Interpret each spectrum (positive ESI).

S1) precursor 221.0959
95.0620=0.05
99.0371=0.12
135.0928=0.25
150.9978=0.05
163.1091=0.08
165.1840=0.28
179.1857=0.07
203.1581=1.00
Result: The ion is C16H13O+. This scan alone may not settle the call. Much of the strong signal is not assigned to this ion. Elutes at 9.7 min.

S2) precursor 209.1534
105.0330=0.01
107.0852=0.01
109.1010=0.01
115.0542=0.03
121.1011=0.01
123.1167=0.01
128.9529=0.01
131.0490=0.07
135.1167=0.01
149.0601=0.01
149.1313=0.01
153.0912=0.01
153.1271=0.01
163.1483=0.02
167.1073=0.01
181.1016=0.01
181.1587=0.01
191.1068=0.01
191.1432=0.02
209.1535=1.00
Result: Likely formula C13H20O2 ([M+H]+, ion C13H21O2+). Elutes at 9.8 min.

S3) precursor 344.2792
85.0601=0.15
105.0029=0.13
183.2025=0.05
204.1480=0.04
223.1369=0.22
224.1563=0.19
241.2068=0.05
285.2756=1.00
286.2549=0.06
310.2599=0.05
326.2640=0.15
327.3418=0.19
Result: Ion formula probably C19H38NO4+. Much of the strong signal is not assigned to this ion. Elutes at 9.6 min.

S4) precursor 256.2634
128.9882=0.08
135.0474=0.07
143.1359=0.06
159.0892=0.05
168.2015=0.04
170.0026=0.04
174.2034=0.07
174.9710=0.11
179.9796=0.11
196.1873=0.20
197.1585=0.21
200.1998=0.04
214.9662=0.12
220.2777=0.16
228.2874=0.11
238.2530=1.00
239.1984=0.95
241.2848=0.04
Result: Ion formula probably C16H34NO+. Much of the strong signal is not assigned to this ion. Elutes at 9.9 min.

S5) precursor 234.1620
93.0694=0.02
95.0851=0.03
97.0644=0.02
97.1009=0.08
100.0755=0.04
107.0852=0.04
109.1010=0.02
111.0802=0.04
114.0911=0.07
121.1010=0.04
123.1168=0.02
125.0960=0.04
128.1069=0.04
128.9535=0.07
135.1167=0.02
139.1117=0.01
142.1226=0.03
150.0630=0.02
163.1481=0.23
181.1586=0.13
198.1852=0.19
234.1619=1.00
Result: Ion formula probably C12H25ClNO+. This scan alone may not settle the call. Elutes at 10.3 min.

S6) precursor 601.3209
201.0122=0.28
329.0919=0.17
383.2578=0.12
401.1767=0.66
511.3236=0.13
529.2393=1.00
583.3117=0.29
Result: The ion is C30H49O12+. This scan alone may not settle the call. Much of the strong signal is not assigned to this ion. Elutes at 9.4 min.

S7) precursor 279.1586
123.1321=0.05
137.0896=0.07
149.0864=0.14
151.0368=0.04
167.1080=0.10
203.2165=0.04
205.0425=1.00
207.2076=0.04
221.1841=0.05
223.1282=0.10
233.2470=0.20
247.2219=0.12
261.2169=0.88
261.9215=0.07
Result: Ion formula probably C16H23O4+. Much of the strong signal is not assigned to this ion. Elutes at 9.4 min.

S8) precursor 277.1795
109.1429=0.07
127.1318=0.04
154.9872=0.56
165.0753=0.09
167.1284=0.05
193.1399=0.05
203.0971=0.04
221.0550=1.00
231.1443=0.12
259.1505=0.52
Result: The ion is C17H25O3+. This scan alone may not settle the call. Much of the strong signal is not assigned to this ion. Elutes at 10.2 min.

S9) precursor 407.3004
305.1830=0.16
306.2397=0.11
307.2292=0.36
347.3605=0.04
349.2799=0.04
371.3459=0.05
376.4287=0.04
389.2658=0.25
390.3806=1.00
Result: Ion formula probably C22H39N4O3+. This scan alone may not settle the call. Much of the strong signal is not assigned to this ion. Elutes at 9.5 min.

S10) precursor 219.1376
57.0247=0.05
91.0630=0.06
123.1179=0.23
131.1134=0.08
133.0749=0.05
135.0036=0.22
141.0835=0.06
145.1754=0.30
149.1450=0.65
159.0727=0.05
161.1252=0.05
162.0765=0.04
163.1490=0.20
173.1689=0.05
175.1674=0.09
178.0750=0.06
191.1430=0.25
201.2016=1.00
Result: The ion is C14H19O2+. This scan alone may not settle the call. Much of the strong signal is not assigned to this ion. Elutes at 9.4 min.

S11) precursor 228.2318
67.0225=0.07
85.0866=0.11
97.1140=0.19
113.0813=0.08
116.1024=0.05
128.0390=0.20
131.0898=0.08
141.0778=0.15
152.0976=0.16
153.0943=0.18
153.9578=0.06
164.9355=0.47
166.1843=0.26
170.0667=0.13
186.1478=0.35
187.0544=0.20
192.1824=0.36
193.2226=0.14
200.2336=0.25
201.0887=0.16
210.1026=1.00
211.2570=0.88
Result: Ion formula probably C14H30NO+. Much of the strong signal is not assigned to this ion. Elutes at 9.7 min.

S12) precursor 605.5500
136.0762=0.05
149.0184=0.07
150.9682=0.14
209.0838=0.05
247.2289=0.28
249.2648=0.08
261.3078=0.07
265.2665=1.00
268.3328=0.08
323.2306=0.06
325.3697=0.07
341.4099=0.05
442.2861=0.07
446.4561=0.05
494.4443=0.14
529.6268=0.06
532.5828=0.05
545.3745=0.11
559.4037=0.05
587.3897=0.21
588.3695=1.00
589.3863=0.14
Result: The ion is C39H73O4+. This scan alone may not settle the call. Much of the strong signal is not assigned to this ion. Elutes at 9.6 min.

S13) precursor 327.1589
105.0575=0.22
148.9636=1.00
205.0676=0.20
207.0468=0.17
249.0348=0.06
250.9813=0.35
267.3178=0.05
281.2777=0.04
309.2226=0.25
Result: The ion is C20H23O4+. This scan alone may not settle the call. Much of the strong signal is not assigned to this ion. Elutes at 9.9 min.

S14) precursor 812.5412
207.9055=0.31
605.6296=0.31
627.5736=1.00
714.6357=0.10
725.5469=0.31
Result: Ion formula probably C44H79NO10P+. Elutes at 10.4 min.

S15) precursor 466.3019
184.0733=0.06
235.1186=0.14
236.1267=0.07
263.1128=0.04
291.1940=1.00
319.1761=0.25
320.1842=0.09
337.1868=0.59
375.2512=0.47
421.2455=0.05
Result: No annotation. Elutes at 10.3 min.

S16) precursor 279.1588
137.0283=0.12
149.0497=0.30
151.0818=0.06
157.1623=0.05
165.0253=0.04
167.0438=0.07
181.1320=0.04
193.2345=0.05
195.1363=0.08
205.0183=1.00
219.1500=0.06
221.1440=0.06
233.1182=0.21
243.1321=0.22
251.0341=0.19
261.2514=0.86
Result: The ion is C16H23O4+. This scan alone may not settle the call. Much of the strong signal is not assigned to this ion. Elutes at 10.4 min.

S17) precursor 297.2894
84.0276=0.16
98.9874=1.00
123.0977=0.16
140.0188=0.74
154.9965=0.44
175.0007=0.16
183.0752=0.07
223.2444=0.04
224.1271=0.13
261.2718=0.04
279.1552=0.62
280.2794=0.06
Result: The ion is C18H37N2O+. This scan alone may not settle the call. Much of the strong signal is not assigned to this ion. Elutes at 9.5 min.

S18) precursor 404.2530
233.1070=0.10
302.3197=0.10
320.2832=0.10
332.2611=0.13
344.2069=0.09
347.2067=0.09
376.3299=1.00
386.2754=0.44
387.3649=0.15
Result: Ion formula probably C22H34N3O4+. This scan alone may not settle the call. Much of the strong signal is not assigned to this ion. Elutes at 10.1 min.

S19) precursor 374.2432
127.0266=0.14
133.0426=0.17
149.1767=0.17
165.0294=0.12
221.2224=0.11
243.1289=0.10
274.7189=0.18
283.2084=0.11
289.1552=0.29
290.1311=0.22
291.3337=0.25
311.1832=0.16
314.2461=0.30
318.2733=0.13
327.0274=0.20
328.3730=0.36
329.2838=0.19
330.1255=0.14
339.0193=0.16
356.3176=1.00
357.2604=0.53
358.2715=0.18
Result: Ion formula probably C21H32N3O3+. Another ion of the same compound would help confirm this. Much of the strong signal is not assigned to this ion. Elutes at 10.2 min.

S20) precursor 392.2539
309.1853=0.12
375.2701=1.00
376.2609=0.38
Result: The ion is C21H34N3O4+. This scan alone may not settle the call. Much of the strong signal is not assigned to this ion. Elutes at 10.3 min.

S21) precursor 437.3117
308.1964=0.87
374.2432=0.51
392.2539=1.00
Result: Ion formula probably C23H41N4O4+. Elutes at 10.1 min.

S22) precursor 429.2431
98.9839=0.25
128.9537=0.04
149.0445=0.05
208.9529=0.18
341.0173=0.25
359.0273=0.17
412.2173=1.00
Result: Formula candidates: C17H37N2O10+ (score 0.53, explains 29%). The first would be C17H33NO10 as [M+NH4]+. If C17H37N2O10+: peaks explained: 412.2173 C17H34NO10+, 149.0445 C5H9O5+. Losses from the precursor: NH3 to 412.2173. Elutes at 9.5 min.

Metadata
Source: Homo sapiens
Instrument: LTQ Orbitrap Velos
Study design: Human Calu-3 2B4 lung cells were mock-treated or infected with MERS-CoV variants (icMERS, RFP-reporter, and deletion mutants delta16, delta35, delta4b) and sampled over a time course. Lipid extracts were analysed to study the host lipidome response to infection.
This injection: time: 0 hours; treatment: mock infection; method: lipidomics, positive mode; material: Calu-3 2B4 cells
Data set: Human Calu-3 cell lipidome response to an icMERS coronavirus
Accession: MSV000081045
